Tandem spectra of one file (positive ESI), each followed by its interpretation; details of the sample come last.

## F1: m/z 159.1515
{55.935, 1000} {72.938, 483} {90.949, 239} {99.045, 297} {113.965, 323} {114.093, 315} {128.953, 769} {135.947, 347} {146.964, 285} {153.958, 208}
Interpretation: Reads as inorganic or metal-containing ion. Estimated probability 0.80. Elutes at 3.2 min.

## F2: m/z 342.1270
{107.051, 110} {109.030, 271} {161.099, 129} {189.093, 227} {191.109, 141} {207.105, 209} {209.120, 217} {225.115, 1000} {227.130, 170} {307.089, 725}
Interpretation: Mass differences fit H2O + NH3 to 307.089. Tentative formulas, best first: C18H20N3O2S+ (score 0.81, explains 74%). Top candidate: [M+H]+ of C18H19N3O2S. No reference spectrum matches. Elutes at 3.9 min.

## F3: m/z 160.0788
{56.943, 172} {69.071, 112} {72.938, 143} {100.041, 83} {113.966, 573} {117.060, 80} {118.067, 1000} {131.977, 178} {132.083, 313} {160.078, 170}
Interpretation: Mass differences fit CO to 132.083, C2H2O to 118.067. No formula scored well. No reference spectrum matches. Elutes at 3.0 min.

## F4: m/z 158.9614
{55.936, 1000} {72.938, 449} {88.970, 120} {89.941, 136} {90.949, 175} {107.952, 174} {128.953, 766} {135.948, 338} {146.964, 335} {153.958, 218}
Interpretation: Reads as inorganic or metal-containing ion. Estimated probability 0.80. Elutes at 2.9 min.

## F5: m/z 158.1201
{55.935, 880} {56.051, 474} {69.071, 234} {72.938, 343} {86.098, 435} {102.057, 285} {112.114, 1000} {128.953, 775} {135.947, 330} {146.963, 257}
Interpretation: Mass differences fit CH2O2 to 112.114, C4H8 to 102.057. No formula scored well. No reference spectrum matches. Elutes at 3.3 min.

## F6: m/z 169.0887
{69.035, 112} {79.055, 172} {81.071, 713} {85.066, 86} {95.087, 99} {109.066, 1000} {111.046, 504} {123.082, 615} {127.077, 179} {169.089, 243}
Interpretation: Mass differences fit C2H2O to 127.077, CH2O2 to 123.082, C2H4O2 to 109.066. No formula scored well. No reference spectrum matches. Elutes at 3.9 min.

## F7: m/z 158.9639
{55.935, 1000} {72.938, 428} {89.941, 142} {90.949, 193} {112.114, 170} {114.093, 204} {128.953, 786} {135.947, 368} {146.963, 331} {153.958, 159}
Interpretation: Reads as inorganic or metal-containing ion. Estimated probability 0.80. Elutes at 3.3 min.

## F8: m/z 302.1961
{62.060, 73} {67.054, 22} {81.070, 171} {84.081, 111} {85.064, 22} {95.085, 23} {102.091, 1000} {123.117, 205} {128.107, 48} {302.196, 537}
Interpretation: Tentatively CC1(C)CC(OC(=O)CCC(=O)O)CC(C)(C)N1CCO (C15H27NO5, [M+H]+). Estimated probability 0.64. Elutes at 2.9 min.
Possible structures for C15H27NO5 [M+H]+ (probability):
- CC1(C)CC(OC(=O)CCC(=O)O)CC(C)(C)N1CCO: 0.64
- CC1(C)CC(O)CC(C)(C)N1CCOC(=O)CCC(=O)O: 0.05
- CCON1C(C)(C)CC(OC(=O)CCC(=O)O)CC1(C)C: 0.04
- CC(O)N1C(C)(C)CC(OC(=O)CCC(=O)O)CC1(C)C: 0.03
- something else: 0.24

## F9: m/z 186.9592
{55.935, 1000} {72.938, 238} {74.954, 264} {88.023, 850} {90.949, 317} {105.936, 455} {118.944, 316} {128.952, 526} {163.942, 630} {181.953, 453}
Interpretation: Reads as inorganic or metal-containing ion. Estimated probability 0.80. Elutes at 3.0 min.

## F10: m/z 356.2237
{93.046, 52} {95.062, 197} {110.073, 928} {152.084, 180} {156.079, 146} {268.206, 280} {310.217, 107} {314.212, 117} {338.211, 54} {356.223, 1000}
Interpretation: Mass differences fit CH2O2 to 310.217. Tentative formulas, best first: C22H30NO3+ (score 0.76, explains 54%). Top candidate: [M+H]+ of C22H29NO3. Assuming C22H30NO3+: main product ions: 338.211 C22H28NO2+, 314.212 C20H28NO2+, 310.217 C21H28NO+, 268.206 C19H26N+. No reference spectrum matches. Elutes at 3.8 min.

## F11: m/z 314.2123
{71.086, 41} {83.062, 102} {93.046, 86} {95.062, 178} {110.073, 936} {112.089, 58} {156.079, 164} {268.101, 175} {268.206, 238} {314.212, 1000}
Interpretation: Mass differences fit CH2O2 to 268.206. Tentative formulas, best first: C20H28NO2+ (score 0.35, explains 30%). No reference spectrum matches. Elutes at 3.3 min.

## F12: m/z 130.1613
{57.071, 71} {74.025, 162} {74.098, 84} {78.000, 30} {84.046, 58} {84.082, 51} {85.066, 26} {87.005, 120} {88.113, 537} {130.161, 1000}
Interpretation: Mass differences fit C3H6 to 88.113, C4H8 to 74.098. No formula scored well. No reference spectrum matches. Elutes at 3.8 min.

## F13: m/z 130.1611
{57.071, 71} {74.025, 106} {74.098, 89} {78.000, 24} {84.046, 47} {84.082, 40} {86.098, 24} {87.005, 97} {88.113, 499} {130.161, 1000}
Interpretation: Mass differences fit C3H6 to 88.113, C4H8 to 74.098. No formula scored well. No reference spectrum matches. Elutes at 3.3 min.

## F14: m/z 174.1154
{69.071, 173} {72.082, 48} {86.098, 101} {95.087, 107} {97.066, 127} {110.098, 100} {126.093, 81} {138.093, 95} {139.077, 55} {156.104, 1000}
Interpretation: Mass differences fit H2O to 156.104, CH2O2 + H2O to 110.098. No formula scored well. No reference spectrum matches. Elutes at 3.5 min.

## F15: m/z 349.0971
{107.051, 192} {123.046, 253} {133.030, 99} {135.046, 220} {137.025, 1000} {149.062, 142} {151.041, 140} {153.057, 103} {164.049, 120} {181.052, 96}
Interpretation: Tentative formulas, best first: C15H17N4O4S+ (score 0.08, explains 86%). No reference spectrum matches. Elutes at 3.9 min.

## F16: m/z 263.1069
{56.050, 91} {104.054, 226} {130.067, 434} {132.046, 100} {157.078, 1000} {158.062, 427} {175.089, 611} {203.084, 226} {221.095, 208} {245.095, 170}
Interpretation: Mass differences fit H2O to 245.095, C2H2O to 221.095. No formula scored well. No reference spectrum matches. Elutes at 3.6 min.

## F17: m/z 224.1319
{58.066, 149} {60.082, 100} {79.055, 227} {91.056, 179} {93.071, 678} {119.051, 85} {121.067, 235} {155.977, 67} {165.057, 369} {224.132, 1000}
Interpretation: Mass differences fit C3H9N to 165.057. No formula scored well. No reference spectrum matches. Elutes at 2.9 min.

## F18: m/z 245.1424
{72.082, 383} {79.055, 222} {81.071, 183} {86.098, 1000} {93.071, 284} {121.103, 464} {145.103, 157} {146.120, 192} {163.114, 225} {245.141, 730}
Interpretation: No formula scored well. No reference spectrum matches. Elutes at 4.1 min.

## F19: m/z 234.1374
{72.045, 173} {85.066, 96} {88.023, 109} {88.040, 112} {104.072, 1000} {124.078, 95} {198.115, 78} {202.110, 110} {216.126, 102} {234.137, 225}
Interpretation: Mass differences fit H2O to 216.126, CH4O to 202.110. No formula scored well. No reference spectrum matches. Elutes at 3.6 min.

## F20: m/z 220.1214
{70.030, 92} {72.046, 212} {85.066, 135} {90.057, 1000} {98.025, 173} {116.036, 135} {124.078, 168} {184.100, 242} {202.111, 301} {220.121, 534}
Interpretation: Mass differences fit H2O to 202.111, 2 H2O to 184.100. No formula scored well. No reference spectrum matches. Elutes at 3.0 min.

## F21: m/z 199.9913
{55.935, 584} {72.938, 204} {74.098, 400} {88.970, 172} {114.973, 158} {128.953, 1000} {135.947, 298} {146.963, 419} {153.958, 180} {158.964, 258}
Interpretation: Reads as inorganic or metal-containing ion. Estimated probability 0.80. Elutes at 4.0 min.

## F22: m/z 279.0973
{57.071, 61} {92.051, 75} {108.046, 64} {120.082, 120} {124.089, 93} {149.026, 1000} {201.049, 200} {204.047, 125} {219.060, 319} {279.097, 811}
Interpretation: Mass differences fit C6H6 to 201.049. Best ion formula, uncertain: C13H15N2O5+. The call may need more than this one scan. Estimated probability 0.62. Elutes at 4.1 min.

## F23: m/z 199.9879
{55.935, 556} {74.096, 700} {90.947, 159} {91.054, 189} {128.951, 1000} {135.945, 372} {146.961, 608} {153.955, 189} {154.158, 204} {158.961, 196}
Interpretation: Reads as inorganic or metal-containing ion. Estimated probability 0.80. Elutes at 2.7 min.

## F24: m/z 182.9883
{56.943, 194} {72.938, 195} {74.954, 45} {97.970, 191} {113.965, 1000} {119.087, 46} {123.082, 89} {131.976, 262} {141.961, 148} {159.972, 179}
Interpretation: Reads as inorganic or metal-containing ion. Estimated probability 0.80. Elutes at 3.7 min.

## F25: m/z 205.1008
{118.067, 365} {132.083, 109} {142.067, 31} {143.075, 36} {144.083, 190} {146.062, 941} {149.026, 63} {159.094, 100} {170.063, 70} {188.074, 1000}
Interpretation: Mass differences fit NH3 to 188.074, CH2O2 to 159.094. No formula scored well. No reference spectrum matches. Elutes at 2.9 min.

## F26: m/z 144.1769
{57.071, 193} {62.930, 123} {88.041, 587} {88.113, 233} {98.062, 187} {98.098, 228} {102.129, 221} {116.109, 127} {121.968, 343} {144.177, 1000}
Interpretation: Mass differences fit C3H6 to 102.129, C4H8 to 88.113. No formula scored well. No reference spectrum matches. Elutes at 3.2 min.

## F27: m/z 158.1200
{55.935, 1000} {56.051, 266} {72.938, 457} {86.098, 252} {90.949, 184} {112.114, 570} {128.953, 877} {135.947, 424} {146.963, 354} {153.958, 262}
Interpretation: Mass differences fit CH2O2 to 112.114. No formula scored well. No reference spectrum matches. Elutes at 3.0 min.

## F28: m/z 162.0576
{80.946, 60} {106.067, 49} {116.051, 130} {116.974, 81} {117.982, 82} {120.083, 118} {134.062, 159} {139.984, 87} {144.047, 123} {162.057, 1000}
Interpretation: Mass differences fit H2O to 144.047, CO to 134.062, CH2O2 to 116.051. Best ion formula, uncertain: C6H12NO2S+. The call may need more than this one scan. Elutes at 3.3 min.

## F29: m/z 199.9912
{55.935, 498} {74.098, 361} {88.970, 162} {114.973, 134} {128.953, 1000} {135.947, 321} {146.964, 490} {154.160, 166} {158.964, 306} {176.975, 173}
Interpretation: Reads as inorganic or metal-containing ion. Estimated probability 0.80. Elutes at 3.1 min.

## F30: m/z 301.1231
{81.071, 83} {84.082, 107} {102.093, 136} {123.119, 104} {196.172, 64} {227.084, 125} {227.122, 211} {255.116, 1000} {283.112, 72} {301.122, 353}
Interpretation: Mass differences fit CH2O2 to 255.116, C2H2O3 to 227.122. Tentative formulas, best first: C13H21N2O4S+ (score 0.23, explains 45%). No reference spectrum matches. Elutes at 3.9 min.

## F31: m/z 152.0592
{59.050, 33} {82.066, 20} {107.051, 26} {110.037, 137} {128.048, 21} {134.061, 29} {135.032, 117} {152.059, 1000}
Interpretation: Mass differences fit NH3 to 135.032. Tentative formulas, best first: C4H11ClN3O+ (score 0.11, explains 47%). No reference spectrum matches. Elutes at 3.0 min.

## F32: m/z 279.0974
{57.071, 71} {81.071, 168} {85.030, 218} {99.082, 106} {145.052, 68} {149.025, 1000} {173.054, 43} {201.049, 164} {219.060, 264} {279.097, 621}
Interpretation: Mass differences fit C6H6 to 201.049. Best ion formula, uncertain: C13H15N2O5+. The call may need more than this one scan. Estimated probability 0.64. Elutes at 3.2 min.

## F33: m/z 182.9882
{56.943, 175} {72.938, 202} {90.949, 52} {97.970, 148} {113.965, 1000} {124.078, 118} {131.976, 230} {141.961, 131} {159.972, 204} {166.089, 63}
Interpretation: Reads as inorganic or metal-containing ion. Estimated probability 0.80. Elutes at 3.4 min.

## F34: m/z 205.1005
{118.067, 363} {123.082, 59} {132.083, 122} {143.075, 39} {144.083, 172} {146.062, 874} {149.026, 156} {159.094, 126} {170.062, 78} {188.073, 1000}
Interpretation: Best ion formula, uncertain: C16H13+. May be an in-source fragment. Much of the strong signal is not assigned to this ion. Elutes at 3.3 min.

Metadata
Organism or sample type: Mus musculus
MS platform: Q Exactive
Title: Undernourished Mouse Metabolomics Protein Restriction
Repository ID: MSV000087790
